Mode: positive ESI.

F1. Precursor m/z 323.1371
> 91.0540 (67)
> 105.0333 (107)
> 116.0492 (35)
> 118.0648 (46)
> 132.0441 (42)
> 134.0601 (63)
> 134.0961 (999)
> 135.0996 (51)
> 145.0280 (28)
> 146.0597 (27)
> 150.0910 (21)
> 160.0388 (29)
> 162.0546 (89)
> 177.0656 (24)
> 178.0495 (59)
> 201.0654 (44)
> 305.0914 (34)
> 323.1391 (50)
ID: By mass alone: 134.0961 C9H12N+, 91.0540 C7H7+. Candidate ion formulas, none certain: C19H19N2O3+, score 0.10. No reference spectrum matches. RT = 260 s

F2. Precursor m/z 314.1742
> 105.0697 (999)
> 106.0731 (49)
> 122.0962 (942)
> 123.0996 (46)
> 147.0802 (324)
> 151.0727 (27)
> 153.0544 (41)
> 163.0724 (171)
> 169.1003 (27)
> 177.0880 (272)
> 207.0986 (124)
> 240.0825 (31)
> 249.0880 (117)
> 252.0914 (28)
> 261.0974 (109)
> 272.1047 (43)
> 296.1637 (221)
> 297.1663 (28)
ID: Best ion formula, uncertain: C19H24NO3+. This ion alone may not settle the call. RT = 236 s.
Assigned peaks: 296.1637 C19H22NO2+; 153.0544 C8H9O3+; 147.0802 C10H11O+; 122.0962 C8H12N+; 105.0697 C8H9+

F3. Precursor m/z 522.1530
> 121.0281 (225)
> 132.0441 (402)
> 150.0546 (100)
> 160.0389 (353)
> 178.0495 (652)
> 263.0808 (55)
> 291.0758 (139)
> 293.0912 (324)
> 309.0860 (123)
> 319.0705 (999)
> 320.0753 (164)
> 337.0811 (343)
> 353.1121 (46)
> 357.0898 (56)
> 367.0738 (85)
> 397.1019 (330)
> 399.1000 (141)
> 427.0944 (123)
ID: Candidate ion formulas, none certain: C23H28N3O9S+, score 0.32. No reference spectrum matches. RT = 272 s

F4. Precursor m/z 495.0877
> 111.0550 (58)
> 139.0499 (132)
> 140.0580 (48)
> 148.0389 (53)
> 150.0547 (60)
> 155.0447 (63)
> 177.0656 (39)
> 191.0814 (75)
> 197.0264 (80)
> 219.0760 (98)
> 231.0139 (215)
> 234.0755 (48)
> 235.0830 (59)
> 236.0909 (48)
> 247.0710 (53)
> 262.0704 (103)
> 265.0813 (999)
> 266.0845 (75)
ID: Probably not a sample metabolite as such: calcium adduct ion, CaC17H24N2O11Na+. RT = 217 s

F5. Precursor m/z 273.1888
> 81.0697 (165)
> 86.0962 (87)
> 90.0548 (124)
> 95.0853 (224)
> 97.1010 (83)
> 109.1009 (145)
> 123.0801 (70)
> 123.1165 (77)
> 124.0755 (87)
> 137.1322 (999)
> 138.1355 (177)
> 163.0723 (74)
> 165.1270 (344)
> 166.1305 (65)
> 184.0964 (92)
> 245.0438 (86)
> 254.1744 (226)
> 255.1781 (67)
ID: Best ion formula, uncertain: C14H26NO4+. The selected precursor is its M+1 isotope peak. RT = 229 s

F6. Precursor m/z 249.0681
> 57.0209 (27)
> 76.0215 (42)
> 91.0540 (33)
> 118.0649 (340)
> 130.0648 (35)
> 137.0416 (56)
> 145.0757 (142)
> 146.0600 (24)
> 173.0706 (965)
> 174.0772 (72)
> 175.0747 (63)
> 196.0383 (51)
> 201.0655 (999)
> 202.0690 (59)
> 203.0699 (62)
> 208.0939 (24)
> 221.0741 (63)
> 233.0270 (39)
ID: Ion C12H13N2O2S+, likely [M+H]+ of C12H12N2O2S; structure open. RT = 196 s.
Assigned peaks: 221.0741 C11H13N2OS+; 201.0655 C11H9N2O2+; 173.0706 C10H9N2O+; 145.0757 C9H9N2+; 137.0416 C8H9S+; 118.0649 C8H8N+; 76.0215 C2H6NS+
Ranked candidates for C12H12N2O2S [M+H]+: 0.16 CSC1NC(=O)C(=Cc2ccccc2)NC1=O (in silico); 0.84 not listed

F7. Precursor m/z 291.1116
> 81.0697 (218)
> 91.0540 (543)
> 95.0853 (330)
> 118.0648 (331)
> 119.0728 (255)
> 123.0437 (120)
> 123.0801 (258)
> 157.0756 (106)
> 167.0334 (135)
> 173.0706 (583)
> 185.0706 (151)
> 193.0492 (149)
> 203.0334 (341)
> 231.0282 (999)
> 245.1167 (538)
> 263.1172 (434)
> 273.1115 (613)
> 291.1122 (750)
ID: Best ion formula, uncertain: C18H15N2O2+. This ion alone may not settle the call. RT = 245 s

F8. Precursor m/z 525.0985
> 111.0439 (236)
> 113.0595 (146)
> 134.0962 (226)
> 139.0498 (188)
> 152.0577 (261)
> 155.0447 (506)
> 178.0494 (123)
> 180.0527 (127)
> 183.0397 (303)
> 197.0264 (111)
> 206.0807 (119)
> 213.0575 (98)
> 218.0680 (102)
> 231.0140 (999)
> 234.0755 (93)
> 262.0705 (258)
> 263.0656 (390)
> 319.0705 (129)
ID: By mass alone: 155.0447 C6H7N2O3+, 139.0498 C6H7N2O2+, 134.0962 C9H12N+, 113.0595 C6H9O2+, 111.0439 C6H7O2+. Candidate ion formulas, none certain: C22H25N2O9S2+, score 0.17. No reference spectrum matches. RT = 270 s

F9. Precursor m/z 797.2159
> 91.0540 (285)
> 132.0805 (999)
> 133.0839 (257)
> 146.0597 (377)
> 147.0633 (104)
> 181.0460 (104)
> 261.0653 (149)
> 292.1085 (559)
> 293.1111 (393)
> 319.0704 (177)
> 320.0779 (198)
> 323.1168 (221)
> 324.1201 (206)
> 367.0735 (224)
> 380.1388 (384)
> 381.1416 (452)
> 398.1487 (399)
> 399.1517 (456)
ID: By mass alone: 132.0805 C9H10N+, 91.0540 C7H7+. No confident formula. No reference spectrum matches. RT = 273 s

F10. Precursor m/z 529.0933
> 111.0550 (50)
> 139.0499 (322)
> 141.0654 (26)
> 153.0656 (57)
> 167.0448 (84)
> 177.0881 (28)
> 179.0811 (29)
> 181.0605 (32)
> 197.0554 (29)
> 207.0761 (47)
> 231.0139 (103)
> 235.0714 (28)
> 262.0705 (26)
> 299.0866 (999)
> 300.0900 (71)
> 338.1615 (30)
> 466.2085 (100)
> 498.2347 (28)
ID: By mass alone: 153.0656 C7H9N2O2+, 139.0499 C6H7N2O2+, 111.0550 C5H7N2O+. Candidate ion formulas, none certain: C21H25N2O10S2+, score 0.12. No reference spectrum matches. RT = 225 s

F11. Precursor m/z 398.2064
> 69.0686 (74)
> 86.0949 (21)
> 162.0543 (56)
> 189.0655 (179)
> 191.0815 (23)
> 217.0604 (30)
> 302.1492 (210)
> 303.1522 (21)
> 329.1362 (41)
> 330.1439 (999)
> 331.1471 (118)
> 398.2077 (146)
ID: Ion C22H28N3O4+, likely [M+H]+ of C22H27N3O4; structure open. RT = 215 s.
Assigned peaks: 398.2077 C22H28N3O4+ (precursor); 330.1439 C17H20N3O4+; 302.1492 C16H20N3O3+; 189.0655 C10H9N2O2+; 162.0543 C9H8NO2+

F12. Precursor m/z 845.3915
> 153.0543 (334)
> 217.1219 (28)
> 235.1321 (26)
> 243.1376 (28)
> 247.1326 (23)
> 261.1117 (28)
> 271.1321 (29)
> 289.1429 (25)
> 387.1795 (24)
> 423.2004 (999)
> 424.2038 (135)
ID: Best ion formula, uncertain: C44H61O16+. This ion alone may not settle the call. RT = 235 s.
Assigned peaks: 423.2004 C22H31O8+; 153.0543 C8H9O3+

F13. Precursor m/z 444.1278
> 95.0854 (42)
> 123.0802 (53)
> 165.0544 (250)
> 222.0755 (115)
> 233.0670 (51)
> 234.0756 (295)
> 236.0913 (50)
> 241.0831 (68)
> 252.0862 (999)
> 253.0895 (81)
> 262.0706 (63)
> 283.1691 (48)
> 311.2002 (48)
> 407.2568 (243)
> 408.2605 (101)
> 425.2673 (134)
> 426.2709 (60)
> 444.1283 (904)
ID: Candidate ion formulas, none certain: C22H22NO9+, score 0.68. If C22H22NO9+: main product ions: 262.0706 C13H12NO5+, 252.0862 C12H14NO5+, 236.0913 C12H14NO4+, 234.0756 C12H12NO4+, 222.0755 C11H12NO4+, 165.0544 C9H9O3+, 123.0802 C8H11O+, 95.0854 C7H11+. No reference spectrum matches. RT = 264 s

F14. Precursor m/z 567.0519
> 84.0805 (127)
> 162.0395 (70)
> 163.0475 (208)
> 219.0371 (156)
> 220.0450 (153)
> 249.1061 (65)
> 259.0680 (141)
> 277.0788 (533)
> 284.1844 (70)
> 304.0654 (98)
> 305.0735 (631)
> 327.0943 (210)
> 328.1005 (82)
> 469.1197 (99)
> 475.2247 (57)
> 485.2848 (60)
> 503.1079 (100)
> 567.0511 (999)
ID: Best ion formula, uncertain: C21H24N2NaO9S3+. RT = 231 s.
Assigned peaks: 567.0511 C21H24N2NaO9S3+ (precursor); 503.1079 C21H24N2NaO9S+; 327.0943 C16H20N2NaS2+; 304.0654 C11H14NO9+; 259.0680 C11H12N2NaO4+; 219.0371 C8H8N2NaO4+; 163.0475 C6H8N2NaO2+; 84.0805 C5H10N+
Ranked candidates for C21H24N2O9S3 [M+Na]+: 0.15 Outovirin C, COc1ccc(C2SSSC34CC5(O)C(O)C=CC(O)C5ON3C(=O)C2N(C)C4=O)c(O)c1OC; 0.85 not listed

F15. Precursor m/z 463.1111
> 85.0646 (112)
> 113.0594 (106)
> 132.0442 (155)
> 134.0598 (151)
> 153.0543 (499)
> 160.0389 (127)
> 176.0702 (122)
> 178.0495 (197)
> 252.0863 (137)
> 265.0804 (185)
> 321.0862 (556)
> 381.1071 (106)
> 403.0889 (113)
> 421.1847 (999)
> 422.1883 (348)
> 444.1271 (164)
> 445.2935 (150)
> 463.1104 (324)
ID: By mass alone: 153.0543 C8H9O3+, 113.0594 C6H9O2+, 85.0646 C5H9O+. No confident formula. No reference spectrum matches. RT = 255 s

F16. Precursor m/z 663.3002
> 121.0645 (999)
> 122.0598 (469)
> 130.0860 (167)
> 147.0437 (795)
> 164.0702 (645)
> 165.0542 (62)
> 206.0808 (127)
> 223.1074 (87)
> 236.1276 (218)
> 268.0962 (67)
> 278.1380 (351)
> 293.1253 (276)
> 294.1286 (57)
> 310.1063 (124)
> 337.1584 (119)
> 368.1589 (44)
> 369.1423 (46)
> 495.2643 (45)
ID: By mass alone: 130.0860 C6H12NO2+, 122.0598 C7H8NO+, 121.0645 C8H9O+. No confident formula. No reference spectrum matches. RT = 210 s

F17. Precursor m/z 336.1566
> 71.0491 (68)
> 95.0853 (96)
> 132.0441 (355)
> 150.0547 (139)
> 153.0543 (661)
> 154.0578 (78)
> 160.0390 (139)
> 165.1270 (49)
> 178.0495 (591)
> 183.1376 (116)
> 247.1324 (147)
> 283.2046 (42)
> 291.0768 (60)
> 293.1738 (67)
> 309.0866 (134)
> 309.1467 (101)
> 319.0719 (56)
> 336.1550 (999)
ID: Neutral losses: HCN to 309.1467. By mass alone: 165.1270 C11H17O+, 153.0543 C8H9O3+, 95.0853 C7H11+, 71.0491 C4H7O+. Candidate ion formulas, none certain: C14H27NO6P+, score 0.47. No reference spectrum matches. RT = 237 s

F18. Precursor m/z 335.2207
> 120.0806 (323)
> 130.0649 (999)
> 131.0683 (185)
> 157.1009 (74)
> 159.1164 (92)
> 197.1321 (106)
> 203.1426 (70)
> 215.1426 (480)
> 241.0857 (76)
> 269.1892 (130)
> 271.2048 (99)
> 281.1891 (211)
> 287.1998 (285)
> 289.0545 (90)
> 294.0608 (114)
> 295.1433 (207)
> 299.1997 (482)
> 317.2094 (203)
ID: Neutral losses: H2O to 317.2094, 2 H2O to 299.1997, 3 H2O to 281.1891. By mass alone: 159.1164 C12H15+, 157.1009 C12H13+, 130.0649 C9H8N+, 120.0806 C8H10N+. No confident formula. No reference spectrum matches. RT = 243 s

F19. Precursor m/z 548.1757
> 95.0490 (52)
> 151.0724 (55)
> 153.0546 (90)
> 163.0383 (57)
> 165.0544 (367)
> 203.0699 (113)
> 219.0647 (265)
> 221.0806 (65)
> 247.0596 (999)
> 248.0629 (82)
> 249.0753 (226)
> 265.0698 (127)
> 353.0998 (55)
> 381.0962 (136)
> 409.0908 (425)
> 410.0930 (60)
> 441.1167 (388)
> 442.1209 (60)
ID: By mass alone: 153.0546 C8H9O3+, 95.0490 C6H7O+. No confident formula. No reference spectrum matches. RT = 254 s

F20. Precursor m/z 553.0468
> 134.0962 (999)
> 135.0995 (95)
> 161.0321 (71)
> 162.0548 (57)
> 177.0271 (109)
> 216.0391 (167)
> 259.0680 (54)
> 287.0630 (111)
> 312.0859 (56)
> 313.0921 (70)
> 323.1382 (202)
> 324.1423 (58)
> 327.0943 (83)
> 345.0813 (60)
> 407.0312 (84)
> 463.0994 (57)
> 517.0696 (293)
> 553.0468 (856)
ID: Neutral losses: HCl to 517.0696. By mass alone: 134.0962 C9H12N+. Candidate ion formulas, none certain: C21H23ClN2NaO8S2+, score 0.13. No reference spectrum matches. RT = 258 s

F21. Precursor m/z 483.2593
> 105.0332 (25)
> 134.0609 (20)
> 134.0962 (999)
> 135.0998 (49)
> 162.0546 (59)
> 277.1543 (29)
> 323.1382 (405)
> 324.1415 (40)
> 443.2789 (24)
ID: By mass alone: 134.0962 C9H12N+. Candidate ion formulas, none certain: C26H35N4O5+, score 0.38. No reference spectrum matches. RT = 269 s

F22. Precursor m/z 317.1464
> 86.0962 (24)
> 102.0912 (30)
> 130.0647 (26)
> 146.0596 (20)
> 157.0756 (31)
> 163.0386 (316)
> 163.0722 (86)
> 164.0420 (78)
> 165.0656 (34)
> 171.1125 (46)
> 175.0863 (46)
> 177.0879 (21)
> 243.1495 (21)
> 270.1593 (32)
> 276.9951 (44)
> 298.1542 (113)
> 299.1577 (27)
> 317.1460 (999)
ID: Best ion formula, uncertain: C15H22N2NaO4+. RT = 216 s.
Assigned peaks: 317.1460 C15H22N2NaO4+ (precursor); 243.1495 C15H19N2O+; 177.0879 C9H14NaO2+; 175.0863 C10H11N2O+; 171.1125 C8H15N2O2+; 165.0656 C8H9N2O2+; 163.0722 C8H12NaO2+; 163.0386 C9H7O3+; 157.0756 C10H9N2+; 146.0596 C9H8NO+; 130.0647 C9H8N+; 102.0912 C5H12NO+; 86.0962 C5H12N+

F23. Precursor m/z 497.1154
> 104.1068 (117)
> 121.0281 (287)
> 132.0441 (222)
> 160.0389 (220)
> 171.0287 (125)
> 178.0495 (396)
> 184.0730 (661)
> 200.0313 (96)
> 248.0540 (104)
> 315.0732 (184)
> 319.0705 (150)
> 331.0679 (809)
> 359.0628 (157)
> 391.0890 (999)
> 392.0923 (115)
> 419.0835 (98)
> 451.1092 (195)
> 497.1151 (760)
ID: Neutral losses: CH2O2 to 451.1092. By mass alone: 171.0287 C7H7O5+, 104.1068 C5H14NO+. No confident formula. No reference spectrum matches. RT = 240 s

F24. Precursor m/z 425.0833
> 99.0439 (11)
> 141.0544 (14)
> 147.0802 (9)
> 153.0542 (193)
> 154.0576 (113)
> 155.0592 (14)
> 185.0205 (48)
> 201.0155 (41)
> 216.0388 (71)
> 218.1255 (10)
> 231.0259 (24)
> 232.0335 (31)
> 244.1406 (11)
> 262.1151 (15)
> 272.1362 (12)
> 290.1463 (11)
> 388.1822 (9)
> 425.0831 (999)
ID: Best ion formula, uncertain: C20H18NaO9+. RT = 239 s.
Assigned peaks: 425.0831 C20H18NaO9+ (precursor); 232.0335 C10H9NaO5+•; 231.0259 C10H8NaO5+; 216.0388 C10H9NaO4+•; 201.0155 C9H6NaO4+; 185.0205 C9H6NaO3+; 153.0542 C8H9O3+; 147.0802 C10H11O+; 141.0544 C7H9O3+; 99.0439 C5H7O2+

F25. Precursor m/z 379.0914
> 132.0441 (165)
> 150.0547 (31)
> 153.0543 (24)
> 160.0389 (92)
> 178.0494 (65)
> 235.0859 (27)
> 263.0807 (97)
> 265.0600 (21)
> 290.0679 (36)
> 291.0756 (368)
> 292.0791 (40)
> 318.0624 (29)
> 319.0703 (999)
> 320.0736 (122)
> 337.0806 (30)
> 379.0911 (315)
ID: Best ion formula, uncertain: C20H15N2O6+. RT = 265 s.
Assigned peaks: 379.0911 C20H15N2O6+ (precursor); 319.0703 C18H11N2O4+; 291.0756 C17H11N2O3+; 263.0807 C16H11N2O2+; 178.0494 C9H8NO3+; 160.0389 C9H6NO2+; 132.0441 C8H6NO+

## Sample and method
Source given for the study: Alternaria
MS platform: Q Exactive
Preparation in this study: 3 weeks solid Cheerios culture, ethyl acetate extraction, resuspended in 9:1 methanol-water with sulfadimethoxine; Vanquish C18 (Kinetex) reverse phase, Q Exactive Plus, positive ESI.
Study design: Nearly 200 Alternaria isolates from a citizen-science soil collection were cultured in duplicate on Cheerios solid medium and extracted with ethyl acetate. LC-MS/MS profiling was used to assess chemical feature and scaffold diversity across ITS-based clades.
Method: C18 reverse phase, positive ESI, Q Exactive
Extract: ethyl acetate
Material: fungal culture extract
Time: 3 weeks
Dataset: Chemical and Genetic Fungal Diversity
